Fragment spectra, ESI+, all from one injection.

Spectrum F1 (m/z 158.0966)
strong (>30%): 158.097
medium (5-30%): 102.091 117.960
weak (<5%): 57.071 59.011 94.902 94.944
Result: Reads as inorganic or metal-containing ion. This scan alone may not settle the call. Eluted at 9.8 min.

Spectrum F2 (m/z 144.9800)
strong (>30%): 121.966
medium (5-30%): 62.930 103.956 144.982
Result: Reads as inorganic or metal-containing ion. This scan alone may not settle the call. Eluted at 9.9 min.

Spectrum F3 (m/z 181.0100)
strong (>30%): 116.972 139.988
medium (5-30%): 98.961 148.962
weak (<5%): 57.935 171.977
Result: Reads as inorganic or metal-containing ion. Eluted at 9.9 min.

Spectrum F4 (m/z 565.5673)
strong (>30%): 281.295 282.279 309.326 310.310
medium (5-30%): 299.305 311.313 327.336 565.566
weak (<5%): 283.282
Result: Likely N-[2-(hexadecanoylamino)ethyl]octadecanamide, CCCCCCCCCCCCCCCCCC(=O)NCCNC(=O)CCCCCCCCCCCCCCC or a close isomer (C36H72N2O2, [M+H]+). Eluted at 9.9 min.
Possible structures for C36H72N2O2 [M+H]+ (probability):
  N-[2-(hexadecanoylamino)ethyl]octadecanamide, CCCCCCCCCCCCCCCCCC(=O)NCCNC(=O)CCCCCCCCCCCCCCC 73%
  not listed 27%
Peaks:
  m/z 281.295 C18H37N2+
  m/z 282.279 C18H36NO+
  m/z 299.305 C18H39N2O+
  m/z 309.326 C20H41N2+
  m/z 310.310 C20H40NO+
  m/z 327.336 C20H43N2O+
  m/z 565.566 precursor

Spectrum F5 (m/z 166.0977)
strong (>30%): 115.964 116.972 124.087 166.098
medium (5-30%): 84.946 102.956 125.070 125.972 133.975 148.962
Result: Best ion formula, uncertain: C8H12N3O+. This scan alone may not settle the call. Much of the strong signal is not assigned to this ion. Eluted at 9.9 min.

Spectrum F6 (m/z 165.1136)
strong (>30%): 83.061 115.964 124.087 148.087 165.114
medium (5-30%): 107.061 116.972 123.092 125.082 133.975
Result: Best ion formula, uncertain: C8H13N4+. Eluted at 10.1 min.
Peaks:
  m/z 83.061 C4H7N2+ (C4H6N2 lost)
  m/z 107.061 C6H7N2+ (C2H6N2 lost)
  m/z 123.092 C7H11N2+ (CH2N2 lost)
  m/z 124.087 C6H10N3+ (C2H3N lost)
  m/z 125.082 C5H9N4+ (C3H4 lost)
  m/z 148.087 C8H10N3+ (NH3 lost)
  m/z 165.114 precursor

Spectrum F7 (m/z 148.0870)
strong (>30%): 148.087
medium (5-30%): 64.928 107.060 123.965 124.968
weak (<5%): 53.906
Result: Best ion formula, uncertain: C8H10N3+. This scan alone may not settle the call. Eluted at 10.1 min.

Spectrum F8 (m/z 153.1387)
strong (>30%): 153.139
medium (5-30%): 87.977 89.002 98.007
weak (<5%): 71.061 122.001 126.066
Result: Best ion formula, uncertain: C9H17N2+. This ion alone may not settle the call. Eluted at 10.1 min.

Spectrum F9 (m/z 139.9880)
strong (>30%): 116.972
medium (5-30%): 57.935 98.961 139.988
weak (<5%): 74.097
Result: Reads as inorganic or metal-containing ion. Eluted at 10.1 min.

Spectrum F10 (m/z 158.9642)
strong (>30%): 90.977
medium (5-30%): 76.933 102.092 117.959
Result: Reads as inorganic or metal-containing ion. Eluted at 10.2 min.

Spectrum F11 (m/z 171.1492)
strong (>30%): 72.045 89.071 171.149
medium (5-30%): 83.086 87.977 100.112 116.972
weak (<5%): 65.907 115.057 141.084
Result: Ion C9H19N2O+, likely [M+H]+ of C9H18N2O; structure open. Eluted at 10.3 min.
Possible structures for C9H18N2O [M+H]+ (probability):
  3-Cyclohexyl-1,1-dimethylurea, CN(C)C(=O)NC1CCCCC1 19%
  not listed 81%
Peaks:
  m/z 72.045 C3H6NO+ (C6H13N lost)
  m/z 83.086 C6H11+ (C3H8N2O lost)
  m/z 89.071 C3H9N2O+ (C6H10 lost)
  m/z 100.112 C6H14N+ (C3H5NO lost)
  m/z 171.149 precursor

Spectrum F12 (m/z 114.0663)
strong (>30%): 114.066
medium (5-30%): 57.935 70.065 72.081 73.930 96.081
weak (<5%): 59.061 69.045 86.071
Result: Ion C4H8N3O+, likely [M+H]+ of C4H7N3O; structure open. Eluted at 10.3 min.

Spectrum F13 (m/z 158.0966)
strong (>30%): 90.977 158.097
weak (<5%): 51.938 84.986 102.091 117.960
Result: Reads as inorganic or metal-containing ion. This scan alone may not settle the call. Eluted at 10.3 min.

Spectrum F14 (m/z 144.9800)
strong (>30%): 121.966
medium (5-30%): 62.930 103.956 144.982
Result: Reads as inorganic or metal-containing ion. This scan alone may not settle the call. Eluted at 10.4 min.

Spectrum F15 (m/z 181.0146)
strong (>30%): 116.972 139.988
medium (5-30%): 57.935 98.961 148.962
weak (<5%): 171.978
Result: Reads as inorganic or metal-containing ion. Eluted at 10.4 min.

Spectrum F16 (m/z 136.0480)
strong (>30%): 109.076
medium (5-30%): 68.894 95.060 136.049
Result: Ion formula C4H7N3NaO+; adduct and structure open. This ion alone may not settle the call. Eluted at 10.5 min.

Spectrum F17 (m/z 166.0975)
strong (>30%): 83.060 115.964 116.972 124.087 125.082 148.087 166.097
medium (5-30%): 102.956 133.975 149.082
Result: Ion C8H12N3O+, likely [M+H]+ of C8H11N3O; structure open. Eluted at 10.5 min.

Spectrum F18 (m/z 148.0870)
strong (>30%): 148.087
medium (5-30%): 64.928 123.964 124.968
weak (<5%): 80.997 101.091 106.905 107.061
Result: Best ion formula, uncertain: C8H10N3+. Eluted at 10.6 min.

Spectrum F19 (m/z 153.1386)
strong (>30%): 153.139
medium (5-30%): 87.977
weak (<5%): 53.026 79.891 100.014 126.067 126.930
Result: Best ion formula, uncertain: C9H17N2+. This scan alone may not settle the call. Eluted at 10.6 min.

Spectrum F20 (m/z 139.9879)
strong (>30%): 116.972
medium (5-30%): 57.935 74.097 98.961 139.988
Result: Reads as inorganic or metal-containing ion. This scan alone may not settle the call. Eluted at 10.7 min.

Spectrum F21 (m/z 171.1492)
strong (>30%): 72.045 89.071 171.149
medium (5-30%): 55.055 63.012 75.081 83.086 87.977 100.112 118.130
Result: Ion C9H19N2O+, likely [M+H]+ of C9H18N2O; structure open. Eluted at 10.8 min.
Possible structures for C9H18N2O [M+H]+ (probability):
  3-Cyclohexyl-1,1-dimethylurea, CN(C)C(=O)NC1CCCCC1 19%
  not listed 81%
Peaks:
  m/z 55.055 C4H7+
  m/z 72.045 C3H6NO+ (C6H13N lost)
  m/z 75.081 C4H11O+ (C5H8N2 lost)
  m/z 83.086 C6H11+ (C3H8N2O lost)
  m/z 89.071 C3H9N2O+ (C6H10 lost)
  m/z 100.112 C6H14N+ (C3H5NO lost)
  m/z 171.149 precursor

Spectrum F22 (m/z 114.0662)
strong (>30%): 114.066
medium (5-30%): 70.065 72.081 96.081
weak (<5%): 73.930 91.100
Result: Ion C4H8N3O+, likely [M+H]+ of C4H7N3O; structure open. Eluted at 10.8 min.

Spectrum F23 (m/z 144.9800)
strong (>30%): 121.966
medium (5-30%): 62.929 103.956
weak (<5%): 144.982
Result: Reads as inorganic or metal-containing ion. This scan alone may not settle the call. Eluted at 10.9 min.

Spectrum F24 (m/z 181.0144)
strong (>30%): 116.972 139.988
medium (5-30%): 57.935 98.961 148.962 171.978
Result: Reads as inorganic or metal-containing ion. Eluted at 10.9 min.

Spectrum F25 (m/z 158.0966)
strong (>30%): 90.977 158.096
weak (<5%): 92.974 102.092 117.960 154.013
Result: Reads as inorganic or metal-containing ion. This scan alone may not settle the call. Eluted at 11.0 min.

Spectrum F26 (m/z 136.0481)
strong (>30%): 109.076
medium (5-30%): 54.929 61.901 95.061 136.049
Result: Ion formula C4H7N3NaO+; adduct and structure open. This ion alone may not settle the call. Eluted at 11.0 min.

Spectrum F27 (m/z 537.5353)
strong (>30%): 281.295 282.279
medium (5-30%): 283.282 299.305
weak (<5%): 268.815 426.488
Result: Tentatively N-[2-(hexadecanoylamino)ethyl]hexadecanamide, CCCCCCCCCCCCCCCC(=O)NCCNC(=O)CCCCCCCCCCCCCCC or a related isomer (C34H68N2O2, [M+H]+). Eluted at 11.0 min.
Possible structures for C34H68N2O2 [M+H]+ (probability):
  N-[2-(hexadecanoylamino)ethyl]hexadecanamide, CCCCCCCCCCCCCCCC(=O)NCCNC(=O)CCCCCCCCCCCCCCC 68%
  not listed 32%
Peaks:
  m/z 281.295 C18H37N2+
  m/z 282.279 C18H36NO+
  m/z 299.305 C18H39N2O+

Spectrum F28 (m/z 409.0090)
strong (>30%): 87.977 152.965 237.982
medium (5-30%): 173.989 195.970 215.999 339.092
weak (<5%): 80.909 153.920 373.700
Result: Reads as inorganic or metal-containing ion. Eluted at 11.1 min.

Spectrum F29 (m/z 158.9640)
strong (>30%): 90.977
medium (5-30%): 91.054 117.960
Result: Reads as inorganic or metal-containing ion. This scan alone may not settle the call. Eluted at 11.1 min.

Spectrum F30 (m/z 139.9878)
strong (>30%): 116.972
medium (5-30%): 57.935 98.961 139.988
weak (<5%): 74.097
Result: Reads as inorganic or metal-containing ion. Eluted at 11.2 min.

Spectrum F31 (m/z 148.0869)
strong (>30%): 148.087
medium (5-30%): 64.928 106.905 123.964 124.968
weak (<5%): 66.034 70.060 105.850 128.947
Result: Reads as inorganic or metal-containing ion. Eluted at 11.2 min.

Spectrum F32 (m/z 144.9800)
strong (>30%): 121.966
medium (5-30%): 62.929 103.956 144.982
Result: Reads as inorganic or metal-containing ion. This scan alone may not settle the call. Eluted at 11.4 min.

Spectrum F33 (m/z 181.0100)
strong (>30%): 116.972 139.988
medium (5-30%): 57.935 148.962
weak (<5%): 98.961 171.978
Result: Reads as inorganic or metal-containing ion. Eluted at 11.4 min.

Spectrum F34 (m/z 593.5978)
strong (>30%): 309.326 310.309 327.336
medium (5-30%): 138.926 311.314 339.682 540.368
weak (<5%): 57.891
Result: Ion formula C38H77N2O2+; adduct and structure open. Eluted at 11.4 min.

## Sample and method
Organism: Mus musculus
MS platform: Q Exactive
Study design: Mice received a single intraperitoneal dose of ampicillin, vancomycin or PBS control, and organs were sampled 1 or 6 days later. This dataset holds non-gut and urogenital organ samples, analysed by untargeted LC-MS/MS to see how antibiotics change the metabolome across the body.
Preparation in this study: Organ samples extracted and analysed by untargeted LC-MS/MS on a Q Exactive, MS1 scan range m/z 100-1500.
Sample metadata: material: lung; sex: female
Dataset: ABX 3D Mouse Plates 22-28
